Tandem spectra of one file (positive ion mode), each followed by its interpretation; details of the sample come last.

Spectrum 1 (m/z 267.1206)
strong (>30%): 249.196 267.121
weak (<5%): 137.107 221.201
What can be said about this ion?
Best ion formula, uncertain: C12H20NaO5+. A better scan would help confirm this. Elutes at 3.4 min.

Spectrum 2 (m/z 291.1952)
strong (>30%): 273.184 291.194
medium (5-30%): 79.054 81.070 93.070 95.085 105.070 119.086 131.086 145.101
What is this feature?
Mass differences fit H2O to 273.184. Low-mass fragments fit 145.101 C11H13+, 131.086 C10H11+, 119.086 C9H11+, 105.070 C8H9+, 95.085 C7H11+, 93.070 C7H9+, 81.070 C6H9+, 79.054 C6H7+. No formula scored well. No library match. Elutes at 3.5 min.

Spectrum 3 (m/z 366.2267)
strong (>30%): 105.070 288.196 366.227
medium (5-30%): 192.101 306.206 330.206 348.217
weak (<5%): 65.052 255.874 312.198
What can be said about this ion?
Ion C20H32NO5+, likely [M+H]+ of C20H31NO5; structure open. (p = 0.71). Elutes at 3.5 min.
Fragment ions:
m/z 105.070 C8H9+
m/z 192.101 C11H14NO2+
m/z 288.196 C18H26NO2+
m/z 306.206 C18H28NO3+
m/z 330.206 C20H28NO3+
m/z 348.217 C20H30NO4+
m/z 366.227 C20H32NO5+ precursor

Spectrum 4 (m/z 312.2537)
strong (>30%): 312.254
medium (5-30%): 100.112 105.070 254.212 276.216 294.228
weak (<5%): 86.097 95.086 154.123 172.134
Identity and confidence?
Best ion formula, uncertain: C18H34NO3+. (p = 0.66). Elutes at 3.6 min.
Fragment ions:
m/z 86.097 C5H12N+
m/z 95.086 C7H11+
m/z 100.112 C6H14N+
m/z 105.070 C8H9+
m/z 154.123 C9H16NO+
m/z 172.134 C9H18NO2+
m/z 254.212 C15H28NO2+
m/z 312.254 C18H34NO3+ precursor

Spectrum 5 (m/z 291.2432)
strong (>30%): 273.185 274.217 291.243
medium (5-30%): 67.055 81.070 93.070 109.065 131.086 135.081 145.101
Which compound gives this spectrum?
Mass differences fit NH3 to 274.217. Low-mass fragments fit 145.101 C11H13+, 135.081 C9H11O+, 131.086 C10H11+, 109.065 C7H9O+, 93.070 C7H9+, 81.070 C6H9+, 67.055 C5H7+. No formula scored well. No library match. Elutes at 3.6 min.

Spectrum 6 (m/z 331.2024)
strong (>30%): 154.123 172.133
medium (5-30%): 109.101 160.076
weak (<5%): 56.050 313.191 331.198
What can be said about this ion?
Tentative formulas, best first: C19H27N2O3+ (score 0.78, explains 93%). If right, neutral C19H26N2O3, [M+H]+. Assuming C19H27N2O3+: fragments: 313.191 C19H25N2O2+, 172.133 C9H18NO2+, 160.076 C10H10NO+, 154.123 C9H16NO+, 109.101 C8H13+. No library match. Elutes at 3.6 min.

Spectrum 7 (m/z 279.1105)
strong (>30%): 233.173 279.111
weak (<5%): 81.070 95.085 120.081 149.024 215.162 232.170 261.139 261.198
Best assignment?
Low-mass fragments fit 95.085 C7H11+, 81.070 C6H9+. No formula scored well. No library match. Elutes at 3.6 min.

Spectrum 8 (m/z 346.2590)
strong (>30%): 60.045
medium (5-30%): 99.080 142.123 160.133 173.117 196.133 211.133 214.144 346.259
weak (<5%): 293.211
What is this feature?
Ion C18H36NO5+, likely [M+H]+ of C18H35NO5; structure open. A better scan would help confirm this. (p = 0.88). Elutes at 3.7 min.
Possible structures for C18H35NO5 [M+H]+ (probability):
Broussonetine D, O=C(CCCCO)CCCCCCCCC1NC(CO)C(O)C1O 0.07
Broussonetine C, O=C(CCCO)CCCCCCCCCC1NC(CO)C(O)C1O 0.06
something else 0.87
Fragment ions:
m/z 60.045 C2H6NO+
m/z 99.080 C6H11O+
m/z 142.123 C8H16NO+
m/z 160.133 C8H18NO2+
m/z 173.117 C9H17O3+
m/z 214.144 C11H20NO3+
m/z 293.211 C18H29O3+
m/z 346.259 C18H36NO5+ precursor

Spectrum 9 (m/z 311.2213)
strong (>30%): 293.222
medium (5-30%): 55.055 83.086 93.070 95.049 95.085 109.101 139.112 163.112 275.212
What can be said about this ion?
Best ion formula, uncertain: C18H31O4+. A better scan would help confirm this. Much of the strong signal is not assigned to this ion. Elutes at 3.7 min.

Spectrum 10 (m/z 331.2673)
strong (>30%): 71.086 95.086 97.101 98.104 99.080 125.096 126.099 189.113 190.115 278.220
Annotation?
Low-mass fragments fit 125.096 C8H13O+, 99.080 C6H11O+, 97.101 C7H13+, 95.086 C7H11+, 71.086 C5H11+. No formula scored well. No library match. Elutes at 3.8 min.

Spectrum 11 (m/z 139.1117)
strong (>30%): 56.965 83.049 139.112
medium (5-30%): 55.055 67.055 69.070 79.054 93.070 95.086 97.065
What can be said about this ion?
Ion C9H15O+, likely [M+H]+ of C9H14O; structure open. (p = 0.82). Elutes at 3.8 min.
Possible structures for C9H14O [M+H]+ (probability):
2,4-Nonadienal, CCCCC=CC=CC=O 0.42
2-pentylfuran, CCCCCc1ccco1 0.09
something else 0.49
Fragment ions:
m/z 55.055 C4H7+
m/z 67.055 C5H7+
m/z 69.070 C5H9+
m/z 79.054 C6H7+
m/z 83.049 C5H7O+
m/z 93.070 C7H9+
m/z 95.086 C7H11+
m/z 97.065 C6H9O+
m/z 139.112 C9H15O+ precursor

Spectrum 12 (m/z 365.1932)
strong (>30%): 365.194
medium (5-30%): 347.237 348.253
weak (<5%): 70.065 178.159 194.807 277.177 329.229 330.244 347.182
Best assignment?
Mass differences fit H2O to 347.182. Low-mass fragments fit 70.065 C4H8N+. No formula scored well. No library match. Elutes at 3.8 min.

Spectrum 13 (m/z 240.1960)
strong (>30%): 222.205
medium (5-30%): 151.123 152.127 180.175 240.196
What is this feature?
Composition C14H26NO2+; not identified further. Another ion of the same compound would help confirm this. Much of the strong signal is not assigned to this ion. Elutes at 3.9 min.

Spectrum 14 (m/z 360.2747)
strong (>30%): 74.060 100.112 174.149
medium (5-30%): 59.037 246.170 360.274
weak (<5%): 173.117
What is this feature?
Composition C19H38NO5+; not identified further. A better scan would help confirm this. (p = 0.92). Elutes at 3.9 min.
Fragment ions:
m/z 74.060 C3H8NO+
m/z 100.112 C6H14N+
m/z 173.117 C9H17O3+
m/z 174.149 C9H20NO2+
m/z 246.170 C12H24NO4+
m/z 360.274 C19H38NO5+ precursor

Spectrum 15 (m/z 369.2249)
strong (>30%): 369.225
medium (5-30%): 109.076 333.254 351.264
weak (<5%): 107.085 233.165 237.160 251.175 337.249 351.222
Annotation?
Low-mass fragments fit 109.076 C6H9N2+, 107.085 C8H11+. No formula scored well. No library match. Elutes at 3.9 min.

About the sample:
Source given for the study: environmental samples
Mass spectrometer: Q Exactive
Sample: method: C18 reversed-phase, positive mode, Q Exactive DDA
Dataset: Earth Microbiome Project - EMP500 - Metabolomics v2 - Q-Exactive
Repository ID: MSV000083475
